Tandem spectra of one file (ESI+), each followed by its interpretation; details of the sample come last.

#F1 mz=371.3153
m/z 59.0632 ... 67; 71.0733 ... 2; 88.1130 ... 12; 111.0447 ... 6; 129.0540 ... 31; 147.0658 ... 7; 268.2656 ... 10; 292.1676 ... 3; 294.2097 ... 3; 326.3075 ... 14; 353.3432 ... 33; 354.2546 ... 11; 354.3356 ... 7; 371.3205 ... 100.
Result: Low-mass fragments fit 111.0447 C6H7O2+, 88.1130 C5H14N+. Retention time: 5.1 min.

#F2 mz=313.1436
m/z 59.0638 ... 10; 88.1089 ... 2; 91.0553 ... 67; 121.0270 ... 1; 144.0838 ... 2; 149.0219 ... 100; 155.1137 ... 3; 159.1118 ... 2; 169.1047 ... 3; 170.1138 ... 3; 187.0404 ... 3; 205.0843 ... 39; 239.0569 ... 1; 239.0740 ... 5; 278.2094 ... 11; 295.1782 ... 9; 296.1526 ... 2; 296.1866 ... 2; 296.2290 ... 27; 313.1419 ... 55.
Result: Candidate ion formulas, none certain: C19H21O4+ (45% of fragment height). If right, neutral C19H20O4, [M+H]+. If C19H21O4+: assigned ions: 205.0843 C12H13O3+, 149.0219 C8H5O3+, 91.0553 C7H7+. Retention time: 4.8 min.

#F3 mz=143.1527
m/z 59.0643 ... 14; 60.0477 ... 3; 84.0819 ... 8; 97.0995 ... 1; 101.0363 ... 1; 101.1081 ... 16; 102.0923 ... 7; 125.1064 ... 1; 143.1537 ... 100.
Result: No annotation. Retention time: 4.8 min.

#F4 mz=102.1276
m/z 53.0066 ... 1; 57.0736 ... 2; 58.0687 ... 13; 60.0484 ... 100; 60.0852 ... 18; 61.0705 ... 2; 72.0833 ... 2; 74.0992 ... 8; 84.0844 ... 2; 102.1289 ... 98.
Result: Ion formula probably C6H16N+. Much of the strong signal is not assigned to this ion. Retention time: 5.0 min.

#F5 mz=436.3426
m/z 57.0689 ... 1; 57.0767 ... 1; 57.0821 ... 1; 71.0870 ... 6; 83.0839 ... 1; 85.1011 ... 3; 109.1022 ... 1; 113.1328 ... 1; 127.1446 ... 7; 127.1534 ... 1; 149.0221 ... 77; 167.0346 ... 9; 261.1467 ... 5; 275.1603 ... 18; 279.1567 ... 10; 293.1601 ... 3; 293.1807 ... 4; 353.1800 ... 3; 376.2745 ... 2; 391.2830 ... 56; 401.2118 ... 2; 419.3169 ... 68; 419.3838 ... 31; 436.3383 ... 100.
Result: [M+NH4]+ of C26H42O4; a weak lead is Diisononyl phthalate, CC(C)CCCCCCOC(=O)c1ccccc1C(=O)OCCCCCCC(C)C or something close to it. Class: Benzene and substituted derivatives. Retention time: 4.9 min.
Possible structures for C26H42O4 [M+NH4]+ (probability): Diisononyl phthalate, CC(C)CCCCCCOC(=O)c1ccccc1C(=O)OCCCCCCC(C)C 40%; bis(3,5,5-trimethylhexyl) benzene-1,3-dicarboxylate, CC(CCOC(=O)c1cccc(C(=O)OCCC(C)CC(C)(C)C)c1)CC(C)(C)C 5%; Dinonyl phthalate, CCCCCCCCCOC(=O)c1ccccc1C(=O)OCCCCCCCCC 4%; bis(3,5,5-trimethylhexyl) benzene-1,4-dicarboxylate, CC(CCOC(=O)c1ccc(C(=O)OCCC(C)CC(C)(C)C)cc1)CC(C)(C)C 4%; other 47%
Peaks: 149.0221: C8H5O3+; 167.0346: C8H7O4+; 279.1567: C16H23O4+; 391.2830: C24H39O4+; 419.3169: C26H43O4+; 436.3383: C26H46NO4+ (precursor)

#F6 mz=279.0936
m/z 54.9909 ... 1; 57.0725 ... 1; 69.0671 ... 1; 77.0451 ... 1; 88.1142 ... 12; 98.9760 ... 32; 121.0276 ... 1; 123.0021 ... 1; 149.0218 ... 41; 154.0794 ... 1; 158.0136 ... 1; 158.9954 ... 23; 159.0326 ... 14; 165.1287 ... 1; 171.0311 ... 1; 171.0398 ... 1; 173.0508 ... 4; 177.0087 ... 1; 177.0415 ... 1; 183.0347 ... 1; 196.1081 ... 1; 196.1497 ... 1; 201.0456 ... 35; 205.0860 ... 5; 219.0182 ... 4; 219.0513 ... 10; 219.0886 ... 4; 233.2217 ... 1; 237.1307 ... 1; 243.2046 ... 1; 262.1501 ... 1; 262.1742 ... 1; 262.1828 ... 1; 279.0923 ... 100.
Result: Composition C18H16OP+; not identified further. Retention time: 4.8 min.

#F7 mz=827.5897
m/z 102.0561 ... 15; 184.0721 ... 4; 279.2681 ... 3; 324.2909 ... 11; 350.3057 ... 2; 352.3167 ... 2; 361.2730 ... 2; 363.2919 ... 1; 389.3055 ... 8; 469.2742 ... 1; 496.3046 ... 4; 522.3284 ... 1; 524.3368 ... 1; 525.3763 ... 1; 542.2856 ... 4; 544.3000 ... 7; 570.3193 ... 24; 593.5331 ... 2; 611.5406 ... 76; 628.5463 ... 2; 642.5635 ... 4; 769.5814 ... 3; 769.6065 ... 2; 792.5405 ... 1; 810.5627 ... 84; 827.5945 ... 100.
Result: Ion formula probably C45H84N2O9P+. Retention time: 6.4 min.
Peaks: 184.0721: C5H15NO4P+; 324.2909: C20H38NO2+; 496.3046: C23H47NO8P+; 542.2856: C27H45NO8P+; 544.3000: C27H47NO8P+; 570.3193: C29H49NO8P+; 642.5635: C38H76NO6+; 810.5627: C45H81NO9P+; 827.5945: C45H84N2O9P+ (precursor)

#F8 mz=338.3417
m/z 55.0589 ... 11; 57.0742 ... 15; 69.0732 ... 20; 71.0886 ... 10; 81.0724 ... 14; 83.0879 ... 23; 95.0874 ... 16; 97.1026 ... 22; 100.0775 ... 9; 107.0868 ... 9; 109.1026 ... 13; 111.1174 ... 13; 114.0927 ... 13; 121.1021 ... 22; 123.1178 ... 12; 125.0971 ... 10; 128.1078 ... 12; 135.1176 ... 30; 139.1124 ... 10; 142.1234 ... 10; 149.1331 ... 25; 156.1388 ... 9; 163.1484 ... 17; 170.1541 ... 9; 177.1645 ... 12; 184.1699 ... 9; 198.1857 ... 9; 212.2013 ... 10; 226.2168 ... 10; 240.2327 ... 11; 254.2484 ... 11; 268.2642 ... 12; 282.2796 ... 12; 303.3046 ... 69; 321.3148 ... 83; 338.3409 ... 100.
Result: A weak lead: FA 22:1 amide, C22H43NO, [M+H]+. Retention time: 4.4 min.
Peaks: 111.1174: C8H15+; 121.1021: C9H13+; 123.1178: C9H15+; 125.0971: C8H13O+; 128.1078: C7H14NO+; 135.1176: C10H15+; 139.1124: C9H15O+; 142.1234: C8H16NO+; 149.1331: C11H17+; 156.1388: C9H18NO+; 163.1484: C12H19+; 170.1541: C10H20NO+; 177.1645: C13H21+; 184.1699: C11H22NO+; 198.1857: C12H24NO+; 212.2013: C13H26NO+; 226.2168: C14H28NO+; 240.2327: C15H30NO+; 254.2484: C16H32NO+; 268.2642: C17H34NO+; 282.2796: C18H36NO+; 303.3046: C22H39+; 321.3148: C22H41O+; 338.3409: C22H44NO+ (precursor)

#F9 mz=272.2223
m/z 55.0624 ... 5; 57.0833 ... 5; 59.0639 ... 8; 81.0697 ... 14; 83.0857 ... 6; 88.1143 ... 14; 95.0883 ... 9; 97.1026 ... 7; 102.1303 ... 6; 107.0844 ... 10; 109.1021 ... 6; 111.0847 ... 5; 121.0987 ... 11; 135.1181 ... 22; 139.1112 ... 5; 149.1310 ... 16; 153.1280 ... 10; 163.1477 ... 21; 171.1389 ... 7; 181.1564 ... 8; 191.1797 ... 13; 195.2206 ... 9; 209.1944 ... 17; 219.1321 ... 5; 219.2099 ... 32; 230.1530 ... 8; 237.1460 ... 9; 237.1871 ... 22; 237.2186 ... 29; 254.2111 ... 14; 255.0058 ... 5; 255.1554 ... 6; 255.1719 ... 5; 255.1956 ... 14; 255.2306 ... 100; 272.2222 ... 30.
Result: Ion formula probably C15H30NO3+. Another ion of the same compound would help confirm this. Retention time: 4.1 min.

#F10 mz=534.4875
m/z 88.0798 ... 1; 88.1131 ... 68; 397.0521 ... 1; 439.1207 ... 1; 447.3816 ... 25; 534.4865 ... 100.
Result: Candidate ion formulas, none certain: C34H64NO3+ (81% of fragment height). If right, neutral C34H63NO3, [M+H]+. If C34H64NO3+: peaks explained: 447.3816 C29H51O3+, 88.1131 C5H14N+. Retention time: 4.7 min.

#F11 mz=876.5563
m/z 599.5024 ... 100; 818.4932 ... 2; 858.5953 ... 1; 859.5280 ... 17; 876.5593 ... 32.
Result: Ion C45H83NO13P+, likely [M+NH4]+ of C45H79O13P; structure open. Class: Glycerophospholipids. Retention time: 5.1 min.
Peaks: 599.5024: C39H67O4+; 859.5280: C45H80O13P+; 876.5593: C45H83NO13P+ (precursor)

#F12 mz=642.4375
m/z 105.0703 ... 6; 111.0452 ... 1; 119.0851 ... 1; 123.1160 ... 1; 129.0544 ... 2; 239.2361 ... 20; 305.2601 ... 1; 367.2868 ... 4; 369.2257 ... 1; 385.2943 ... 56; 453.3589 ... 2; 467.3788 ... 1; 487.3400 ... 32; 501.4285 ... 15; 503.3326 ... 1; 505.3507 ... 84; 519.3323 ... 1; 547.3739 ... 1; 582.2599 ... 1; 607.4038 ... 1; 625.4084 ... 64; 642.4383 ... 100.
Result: Candidate ion formulas, none certain: C38H60NO7+ (92% of fragment height). Low-mass fragments fit 105.0703 C8H9+. Retention time: 4.6 min.

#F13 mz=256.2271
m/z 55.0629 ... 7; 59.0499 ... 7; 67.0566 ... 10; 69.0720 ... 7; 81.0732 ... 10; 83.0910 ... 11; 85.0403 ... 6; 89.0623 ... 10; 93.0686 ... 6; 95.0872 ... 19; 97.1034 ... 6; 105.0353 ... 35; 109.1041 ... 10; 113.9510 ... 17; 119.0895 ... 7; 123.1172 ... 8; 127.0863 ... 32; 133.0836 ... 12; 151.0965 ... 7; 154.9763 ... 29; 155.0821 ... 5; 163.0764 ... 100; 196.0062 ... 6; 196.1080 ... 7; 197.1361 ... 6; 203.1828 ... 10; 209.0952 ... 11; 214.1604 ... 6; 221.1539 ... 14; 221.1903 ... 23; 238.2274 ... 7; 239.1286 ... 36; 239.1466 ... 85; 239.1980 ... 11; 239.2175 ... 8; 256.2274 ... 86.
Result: Ion formula probably C15H30NO2+. This spectrum alone may not be enough to confirm it. Much of the strong signal is not assigned to this ion. Retention time: 4.1 min.

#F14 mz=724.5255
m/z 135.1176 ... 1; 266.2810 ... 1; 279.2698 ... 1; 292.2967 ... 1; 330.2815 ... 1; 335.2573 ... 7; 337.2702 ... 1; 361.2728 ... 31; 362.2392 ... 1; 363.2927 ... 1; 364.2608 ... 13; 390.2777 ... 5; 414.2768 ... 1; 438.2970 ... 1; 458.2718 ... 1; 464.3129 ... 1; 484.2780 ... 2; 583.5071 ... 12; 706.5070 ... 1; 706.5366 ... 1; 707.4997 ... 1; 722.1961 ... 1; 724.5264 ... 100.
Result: A weak lead: PE O-36:5, C41H74NO7P, [M+H]+. Retention time: 6.5 min.
Peaks: 335.2573: C21H35O3+; 361.2728: C23H37O3+; 484.2780: C25H43NO6P+; 583.5071: C39H67O3+; 724.5264: C41H75NO7P+ (precursor)

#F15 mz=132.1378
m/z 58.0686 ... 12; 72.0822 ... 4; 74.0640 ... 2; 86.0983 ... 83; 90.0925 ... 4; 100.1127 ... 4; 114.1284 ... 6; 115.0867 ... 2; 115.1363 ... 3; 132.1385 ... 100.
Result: Composition C7H18NO+; not identified further. This scan alone may not settle the call. Retention time: 4.9 min.

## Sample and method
Source: Homo sapiens
Sample: material: cultured cells; genotype: ACADM knockdown (shACADM6); strain: GSC 8-11
Dataset: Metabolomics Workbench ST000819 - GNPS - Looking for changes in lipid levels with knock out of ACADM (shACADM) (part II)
